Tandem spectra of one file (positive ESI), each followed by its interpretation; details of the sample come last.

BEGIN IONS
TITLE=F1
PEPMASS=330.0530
85.0642 93
100.9897 68
110.0685 91
111.9843 165 C4H2NOS+
116.0487 80 C8H6N+
116.0731 68
119.0842 60
129.9945 141 C4H4NO2S+
139.0752 85
141.0112 186 C5H5N2OS+ loss of C10H7NO3
142.0150 64
144.0432 999 C9H6NO+ loss of C6H6N2O3S
145.0486 99
181.1269 72
205.1264 64
208.7580 63
255.0244 69 C13H7N2O2S+ loss of C2H5NO2
273.0322 83 C13H9N2O3S+ loss of C2H3NO
END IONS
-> [M+H]+ of C15H11N3O4S; best candidate, uncertain: Indolokine A3, O=C(O)CNC(=O)c1csc(C(=O)c2c[nH]c3ccccc23)n1. It comes off at 278 s.
Ranked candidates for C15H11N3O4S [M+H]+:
Indolokine A3, O=C(O)CNC(=O)c1csc(C(=O)c2c[nH]c3ccccc23)n1 68%
something else 32%

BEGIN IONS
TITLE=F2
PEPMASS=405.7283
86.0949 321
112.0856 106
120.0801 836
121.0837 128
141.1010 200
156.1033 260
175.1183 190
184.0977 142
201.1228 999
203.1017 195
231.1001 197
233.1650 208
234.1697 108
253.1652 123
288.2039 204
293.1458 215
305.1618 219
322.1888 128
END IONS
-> Small ions: 86.0949 C5H12N+. It comes off at 246 s.

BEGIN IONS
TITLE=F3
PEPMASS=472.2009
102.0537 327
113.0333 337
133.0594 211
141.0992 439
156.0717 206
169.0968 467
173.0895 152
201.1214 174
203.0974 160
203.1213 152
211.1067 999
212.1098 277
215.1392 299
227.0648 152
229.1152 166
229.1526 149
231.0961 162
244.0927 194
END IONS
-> Small ions: 113.0333 C4H5N2O2+, 102.0537 C4H8NO2+. It comes off at 131 s.

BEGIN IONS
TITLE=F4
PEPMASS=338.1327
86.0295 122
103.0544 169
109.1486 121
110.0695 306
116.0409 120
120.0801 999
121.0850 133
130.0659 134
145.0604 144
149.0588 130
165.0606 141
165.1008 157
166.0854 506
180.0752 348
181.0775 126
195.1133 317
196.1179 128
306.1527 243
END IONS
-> Unassigned. It comes off at 118 s.

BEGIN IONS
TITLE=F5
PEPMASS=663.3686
86.0960 529 C5H12N+
183.1485 179 C10H19N2O+
199.1792 308
211.1431 181 C11H19N2O2+
213.1237 200 C10H17N2O3+
215.1021 999
217.1334 523 C13H17N2O+
222.1239 234 C11H16N3O2+
229.1536 457 C11H21N2O3+
230.1548 182
245.1272 605
263.1383 301
326.2064 475
328.1845 914
329.1881 221
336.1889 221
360.1900 393
439.2918 193
END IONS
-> Tentative composition C32H51N6O9+. This ion alone may not settle the call. It comes off at 243 s.

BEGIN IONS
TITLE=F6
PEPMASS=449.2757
86.0956 360 C5H12N+
103.0529 97 C8H7+
120.0799 999 C8H10N+
121.0837 131
132.1013 86 C6H14NO2+
143.1175 415 C7H15N2O+
166.0857 191 C9H12NO2+
167.1541 86 C10H19N2+
171.1119 341 C8H15N2O2+
177.1008 397 C10H13N2O+
181.1308 78 C5H17N4O3+
183.1463 93
205.0959 144 C11H13N2O2+
229.1536 100 C11H21N2O3+
233.1650 121 C14H21N2O+
279.1702 282 C15H23N2O3+ loss of C8H14N2O2
285.1121 80
302.1492 105 C16H20N3O3+ loss of C7H17NO2
END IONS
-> Tentative composition C23H37N4O5+. It comes off at 236 s.

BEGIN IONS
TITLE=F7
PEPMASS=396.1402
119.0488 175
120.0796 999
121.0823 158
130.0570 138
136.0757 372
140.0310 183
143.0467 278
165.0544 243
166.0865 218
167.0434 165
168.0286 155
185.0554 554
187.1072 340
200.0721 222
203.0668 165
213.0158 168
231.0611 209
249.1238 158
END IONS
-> No annotation. It comes off at 133 s.

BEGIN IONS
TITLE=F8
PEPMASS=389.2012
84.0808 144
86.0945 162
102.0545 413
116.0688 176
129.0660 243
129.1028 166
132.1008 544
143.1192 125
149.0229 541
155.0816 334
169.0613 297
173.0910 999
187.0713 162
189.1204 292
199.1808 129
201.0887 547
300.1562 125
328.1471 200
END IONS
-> Small ions: 116.0688 C5H10NO2+, 102.0545 C4H8NO2+, 84.0808 C5H10N+. It comes off at 122 s.

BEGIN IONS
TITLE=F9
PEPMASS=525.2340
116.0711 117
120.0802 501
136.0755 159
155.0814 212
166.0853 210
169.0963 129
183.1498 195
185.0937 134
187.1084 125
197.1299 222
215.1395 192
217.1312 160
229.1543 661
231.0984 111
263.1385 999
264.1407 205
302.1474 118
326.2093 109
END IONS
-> Small ions: 116.0711 C5H10NO2+. It comes off at 223 s.

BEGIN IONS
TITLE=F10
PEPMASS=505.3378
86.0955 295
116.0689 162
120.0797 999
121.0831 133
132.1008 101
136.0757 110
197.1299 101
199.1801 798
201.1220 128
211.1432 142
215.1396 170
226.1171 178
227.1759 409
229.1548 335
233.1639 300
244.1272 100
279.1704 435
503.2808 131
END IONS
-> Small ions: 116.0689 C5H10NO2+, 86.0955 C5H12N+. It comes off at 253 s.

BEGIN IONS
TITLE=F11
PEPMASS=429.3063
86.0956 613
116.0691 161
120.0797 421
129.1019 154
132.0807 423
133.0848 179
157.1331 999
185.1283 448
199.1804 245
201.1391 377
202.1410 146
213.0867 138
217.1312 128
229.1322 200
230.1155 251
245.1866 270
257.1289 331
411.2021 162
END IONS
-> Small ions: 116.0691 C5H10NO2+, 86.0956 C5H12N+. It comes off at 219 s.

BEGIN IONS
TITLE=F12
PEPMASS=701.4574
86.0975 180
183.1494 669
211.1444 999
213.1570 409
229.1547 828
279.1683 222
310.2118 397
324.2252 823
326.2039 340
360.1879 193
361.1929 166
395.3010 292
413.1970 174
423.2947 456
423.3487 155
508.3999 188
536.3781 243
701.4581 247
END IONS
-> Small ions: 86.0975 C5H12N+. It comes off at 274 s.

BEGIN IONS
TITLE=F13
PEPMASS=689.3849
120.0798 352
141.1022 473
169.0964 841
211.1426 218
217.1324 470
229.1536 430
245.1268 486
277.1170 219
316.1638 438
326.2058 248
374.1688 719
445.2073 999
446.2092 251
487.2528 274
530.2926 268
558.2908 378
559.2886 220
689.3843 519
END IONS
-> Formula candidates: C33H57N2O13+ 0.13. It comes off at 244 s.

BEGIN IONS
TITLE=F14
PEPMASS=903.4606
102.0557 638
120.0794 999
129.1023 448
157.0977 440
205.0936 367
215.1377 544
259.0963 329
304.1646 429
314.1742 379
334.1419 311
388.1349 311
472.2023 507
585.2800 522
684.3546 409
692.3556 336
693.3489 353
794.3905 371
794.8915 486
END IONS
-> Small ions: 102.0557 C4H8NO2+. It comes off at 291 s.

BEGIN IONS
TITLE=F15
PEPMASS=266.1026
79.0565 34
93.0665 37
101.0218 73 C4H5O3+ loss of C9H11NO2
103.0535 310 C8H7+ loss of C5H9NO5
120.0806 999 C8H10N+ loss of C5H6O5
121.0835 140
128.0590 37
131.0506 31
131.0847 36
146.0594 51 C9H8NO+ loss of C4H8O4
149.0601 36
156.0817 62 C11H10N+ loss of C2H6O5
157.0668 36
174.0902 41 C11H12NO+ loss of C2H4O4
184.0755 102 C12H10NO+ loss of CH6O4
192.0553 31
202.0867 207 C12H12NO2+ loss of CH2O2 + H2O
203.0897 51
END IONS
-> [M+H]+ of C13H15NO5; best candidate, uncertain: N-succinyl-phenylalanine, O=C(O)CCC(=O)NC(Cc1ccccc1)C(=O)O. Class: Carboxylic acids and derivatives. It comes off at 202 s.
Ranked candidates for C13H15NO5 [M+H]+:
N-succinyl-phenylalanine, O=C(O)CCC(=O)NC(Cc1ccccc1)C(=O)O 68%
something else 32%

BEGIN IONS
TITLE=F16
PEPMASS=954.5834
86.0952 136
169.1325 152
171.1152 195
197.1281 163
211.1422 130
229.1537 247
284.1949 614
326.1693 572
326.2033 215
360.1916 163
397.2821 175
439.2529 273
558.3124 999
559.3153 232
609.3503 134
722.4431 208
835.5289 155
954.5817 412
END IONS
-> Small ions: 86.0952 C5H12N+. It comes off at 251 s.

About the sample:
Source given for the study: environmental samples
MS platform: maXis
Preparation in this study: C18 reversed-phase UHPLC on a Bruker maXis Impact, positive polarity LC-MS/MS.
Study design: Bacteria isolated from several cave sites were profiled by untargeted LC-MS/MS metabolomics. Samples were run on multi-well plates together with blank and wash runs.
Setting: cave
Material: bacterial isolate
Dataset: Cave Bacteria Metabolic Profiling
Keywords: Cave Bacteria
